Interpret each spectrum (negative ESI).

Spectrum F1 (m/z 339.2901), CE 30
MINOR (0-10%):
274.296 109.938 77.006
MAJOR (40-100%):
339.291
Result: Best ion formula, uncertain: C21H39O3-. Retention time: 3.7 min.

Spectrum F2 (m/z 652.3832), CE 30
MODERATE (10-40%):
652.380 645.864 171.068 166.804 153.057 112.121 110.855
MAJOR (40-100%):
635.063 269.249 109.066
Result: Best ion formula, uncertain: C31H59NO11P-. This ion alone may not settle the call. Estimated probability 0.82. Retention time: 3.7 min.
Annotated peaks: 109.066 C7H9O-; 153.057 C8H9O3-; 269.249 C17H33O2-; 652.380 precursor

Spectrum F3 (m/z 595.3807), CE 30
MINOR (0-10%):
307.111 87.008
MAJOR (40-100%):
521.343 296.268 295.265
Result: Ion formula C29H57NO9P-; adduct and structure open. What was isolated is the M+1 isotope of that ion. Retention time: 3.7 min.

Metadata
Instrument: Thermo Orbitrap ID-X Tribrid
Run details: method: negative mode lipidomics, C18; run type: pooled QC; material: Worms; chromatography: Reversed phase; Thermo Accucore Vanquish C18+ UHPLC (100 x 2.1mm, 1.5um)
Dataset: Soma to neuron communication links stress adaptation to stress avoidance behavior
